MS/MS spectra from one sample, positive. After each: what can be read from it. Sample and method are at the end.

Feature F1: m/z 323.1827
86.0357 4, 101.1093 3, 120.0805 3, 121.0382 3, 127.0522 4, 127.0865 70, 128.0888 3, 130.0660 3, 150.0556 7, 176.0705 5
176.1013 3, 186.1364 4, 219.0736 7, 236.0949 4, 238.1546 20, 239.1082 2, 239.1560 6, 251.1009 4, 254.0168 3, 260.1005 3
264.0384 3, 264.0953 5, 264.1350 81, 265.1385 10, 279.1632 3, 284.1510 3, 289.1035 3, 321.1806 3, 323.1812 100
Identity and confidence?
Best ion formula, uncertain: C14H23N6O3+. Observed at 1.1 min.
Assigned peaks: 127.0865 C6H11N2O+ | 150.0556 C8H8NO2+ | 176.0705 C10H10NO2+ | 238.1546 C12H20N3O2+ (C2H3N3O lost) | 264.1350 C13H18N3O3+ (CH5N3 lost) | 323.1812 C14H23N6O3+ (precursor)

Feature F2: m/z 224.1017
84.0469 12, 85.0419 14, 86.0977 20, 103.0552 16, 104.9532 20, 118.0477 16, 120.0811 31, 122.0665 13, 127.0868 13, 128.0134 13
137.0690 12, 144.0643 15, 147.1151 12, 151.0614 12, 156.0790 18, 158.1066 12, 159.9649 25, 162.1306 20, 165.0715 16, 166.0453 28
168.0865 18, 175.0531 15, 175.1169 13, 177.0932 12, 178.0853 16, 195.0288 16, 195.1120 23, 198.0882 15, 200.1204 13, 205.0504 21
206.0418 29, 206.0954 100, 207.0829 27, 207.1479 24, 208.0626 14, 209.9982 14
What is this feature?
By mass alone: 151.0614 C6H7N4O+, 127.0868 C6H11N2O+, 120.0811 C8H10N+. Observed at 1.2 min.

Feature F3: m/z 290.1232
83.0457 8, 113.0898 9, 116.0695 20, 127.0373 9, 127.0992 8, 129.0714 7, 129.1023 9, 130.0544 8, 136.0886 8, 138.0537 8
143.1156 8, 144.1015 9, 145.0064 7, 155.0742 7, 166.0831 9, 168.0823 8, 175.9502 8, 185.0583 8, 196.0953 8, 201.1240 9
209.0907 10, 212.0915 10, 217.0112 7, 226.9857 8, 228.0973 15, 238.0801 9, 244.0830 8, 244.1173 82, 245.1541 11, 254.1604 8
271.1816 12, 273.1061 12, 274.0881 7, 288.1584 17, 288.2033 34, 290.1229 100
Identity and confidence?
Neutral losses: CH2O2 to 244.1173. By mass alone: 129.1023 C6H13N2O+. Observed at 0.7 min.

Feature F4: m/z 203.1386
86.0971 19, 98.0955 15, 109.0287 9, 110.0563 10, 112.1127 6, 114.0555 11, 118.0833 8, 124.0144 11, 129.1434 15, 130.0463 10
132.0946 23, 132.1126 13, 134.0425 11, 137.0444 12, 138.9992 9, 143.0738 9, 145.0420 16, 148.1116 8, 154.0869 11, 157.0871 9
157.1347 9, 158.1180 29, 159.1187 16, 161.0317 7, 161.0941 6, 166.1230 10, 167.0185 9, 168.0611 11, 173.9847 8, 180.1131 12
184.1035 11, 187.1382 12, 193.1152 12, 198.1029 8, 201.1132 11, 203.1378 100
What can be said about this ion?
Best ion formula, uncertain: C9H19N2O3+. Observed at 0.8 min.

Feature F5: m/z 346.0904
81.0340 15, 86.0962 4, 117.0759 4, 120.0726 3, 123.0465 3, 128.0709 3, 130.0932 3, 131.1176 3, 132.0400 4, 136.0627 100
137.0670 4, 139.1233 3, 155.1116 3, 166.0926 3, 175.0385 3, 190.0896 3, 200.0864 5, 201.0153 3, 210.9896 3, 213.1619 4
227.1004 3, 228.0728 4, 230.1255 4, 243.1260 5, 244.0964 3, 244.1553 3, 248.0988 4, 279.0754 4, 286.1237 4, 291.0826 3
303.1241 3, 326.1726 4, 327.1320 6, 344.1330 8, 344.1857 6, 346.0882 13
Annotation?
Likely formula C11H16N5O6P ([M+H]+, ion C11H17N5O6P+). This scan alone may not settle the call. Observed at 1.2 min.
Assigned peaks: 81.0340 C5H5O+ | 86.0962 C5H12N+ | 346.0882 C11H17N5O6P+ (precursor)
Possible structures for C11H16N5O6P [M+H]+ (probability): 0.15 COC1CC(n2cnc3c(N)ncnc32)OC1COP(=O)(O)O | 0.12 COP(=O)(O)OCC1OC(n2cnc3c(N)ncnc32)CC1O | 0.73 other

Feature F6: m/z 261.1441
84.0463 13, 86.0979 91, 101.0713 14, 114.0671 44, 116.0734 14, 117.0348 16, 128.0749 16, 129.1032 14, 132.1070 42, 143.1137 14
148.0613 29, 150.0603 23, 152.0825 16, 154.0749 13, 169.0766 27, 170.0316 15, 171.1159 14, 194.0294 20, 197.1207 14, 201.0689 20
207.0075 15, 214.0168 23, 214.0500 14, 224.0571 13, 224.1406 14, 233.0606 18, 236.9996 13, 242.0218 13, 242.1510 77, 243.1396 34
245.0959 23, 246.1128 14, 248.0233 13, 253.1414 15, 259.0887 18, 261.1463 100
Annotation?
Neutral losses: C5H8O4 to 129.1032. By mass alone: 101.0713 C4H9N2O+. Observed at 0.8 min.

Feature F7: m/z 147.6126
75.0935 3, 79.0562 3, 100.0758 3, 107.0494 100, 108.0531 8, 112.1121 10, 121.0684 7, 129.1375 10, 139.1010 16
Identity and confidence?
Not annotated. Observed at 0.9 min.

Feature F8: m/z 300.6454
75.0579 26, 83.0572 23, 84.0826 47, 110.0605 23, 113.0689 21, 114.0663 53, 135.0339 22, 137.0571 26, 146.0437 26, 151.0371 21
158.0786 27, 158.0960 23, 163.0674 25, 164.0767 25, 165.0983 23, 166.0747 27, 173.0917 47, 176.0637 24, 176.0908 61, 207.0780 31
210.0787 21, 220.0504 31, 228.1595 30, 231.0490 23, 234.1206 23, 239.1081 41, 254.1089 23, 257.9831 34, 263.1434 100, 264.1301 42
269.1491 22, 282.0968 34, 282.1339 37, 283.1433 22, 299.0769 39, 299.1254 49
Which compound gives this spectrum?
No confident match or formula. Observed at 0.8 min.

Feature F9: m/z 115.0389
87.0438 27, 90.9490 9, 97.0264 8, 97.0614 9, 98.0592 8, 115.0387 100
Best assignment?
Likely formula C5H6O3 ([M+H]+, ion C5H7O3+). Observed at 0.7 min.

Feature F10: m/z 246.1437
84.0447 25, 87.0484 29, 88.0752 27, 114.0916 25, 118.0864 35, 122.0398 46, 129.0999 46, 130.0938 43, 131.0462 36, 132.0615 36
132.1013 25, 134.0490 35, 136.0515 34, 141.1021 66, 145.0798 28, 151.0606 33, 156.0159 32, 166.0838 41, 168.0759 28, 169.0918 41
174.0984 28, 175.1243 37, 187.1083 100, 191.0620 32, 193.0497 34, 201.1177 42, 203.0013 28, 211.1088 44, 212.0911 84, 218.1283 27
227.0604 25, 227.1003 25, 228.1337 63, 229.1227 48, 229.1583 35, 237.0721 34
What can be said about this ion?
Neutral losses: H2O to 228.1337. By mass alone: 141.1021 C7H13N2O+, 118.0864 C5H12NO2+, 114.0916 C6H12NO+, 88.0752 C4H10NO+, 84.0447 C4H6NO+. Observed at 1.2 min.

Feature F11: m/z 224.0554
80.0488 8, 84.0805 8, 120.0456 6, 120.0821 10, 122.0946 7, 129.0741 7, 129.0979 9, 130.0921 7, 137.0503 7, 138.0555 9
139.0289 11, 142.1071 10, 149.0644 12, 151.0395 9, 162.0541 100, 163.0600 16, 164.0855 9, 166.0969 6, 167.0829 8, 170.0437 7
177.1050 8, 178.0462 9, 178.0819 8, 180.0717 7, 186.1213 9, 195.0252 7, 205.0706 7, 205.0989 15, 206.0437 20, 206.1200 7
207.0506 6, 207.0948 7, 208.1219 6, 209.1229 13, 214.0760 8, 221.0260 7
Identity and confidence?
Best ion formula, uncertain: C10H10NO5+. The call may need more than this one scan. Observed at 0.8 min.

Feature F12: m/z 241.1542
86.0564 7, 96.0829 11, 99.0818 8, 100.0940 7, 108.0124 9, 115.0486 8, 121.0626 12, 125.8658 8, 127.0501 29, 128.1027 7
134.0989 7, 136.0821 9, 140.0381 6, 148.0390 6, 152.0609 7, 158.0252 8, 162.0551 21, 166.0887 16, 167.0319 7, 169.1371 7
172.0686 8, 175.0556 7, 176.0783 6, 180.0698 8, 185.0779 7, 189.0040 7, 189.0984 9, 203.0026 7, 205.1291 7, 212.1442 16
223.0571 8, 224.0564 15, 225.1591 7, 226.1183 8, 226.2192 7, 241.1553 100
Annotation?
Best ion formula, uncertain: C12H21N2O3+. Observed at 1.0 min.

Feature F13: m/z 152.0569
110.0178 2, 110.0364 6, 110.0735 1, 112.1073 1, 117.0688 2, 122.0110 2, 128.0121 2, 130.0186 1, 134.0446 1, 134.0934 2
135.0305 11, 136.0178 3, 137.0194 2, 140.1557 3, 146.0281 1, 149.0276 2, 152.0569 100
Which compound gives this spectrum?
Composition C5H6N5O+; not identified further. Observed at 1.2 min.

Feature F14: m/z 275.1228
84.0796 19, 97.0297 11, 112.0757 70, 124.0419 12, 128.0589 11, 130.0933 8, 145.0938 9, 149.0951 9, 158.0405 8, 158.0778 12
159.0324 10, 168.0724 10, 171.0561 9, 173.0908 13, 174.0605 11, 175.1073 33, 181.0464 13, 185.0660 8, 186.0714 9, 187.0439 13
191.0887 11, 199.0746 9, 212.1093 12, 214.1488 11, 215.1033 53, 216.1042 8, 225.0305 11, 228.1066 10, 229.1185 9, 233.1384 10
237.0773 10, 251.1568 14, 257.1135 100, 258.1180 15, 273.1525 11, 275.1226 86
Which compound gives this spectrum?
Likely formula C11H18N2O6 ([M+H]+, ion C11H19N2O6+). This scan alone may not settle the call. Observed at 1.1 min.
Assigned peaks: 112.0757 C6H10NO+ | 171.0561 C10H7N2O+ | 175.1073 C7H15N2O3+ | 181.0464 C4H9N2O6+ (C7H10 lost) | 215.1033 C9H15N2O4+ (C2H4O2 lost) | 229.1185 C10H17N2O4+ (CH2O2 lost) | 257.1135 C11H17N2O5+ (H2O lost) | 275.1226 C11H19N2O6+ (precursor)

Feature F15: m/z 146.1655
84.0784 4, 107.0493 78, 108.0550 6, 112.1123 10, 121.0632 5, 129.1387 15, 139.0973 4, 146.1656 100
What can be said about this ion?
Composition C7H20N3+; not identified further. Observed at 0.9 min.

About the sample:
Sample origin: Mus musculus
MS platform: Bruker impact HD (Q-TOF)
This injection: material: cecum; time: embryonic day 17.5
Project: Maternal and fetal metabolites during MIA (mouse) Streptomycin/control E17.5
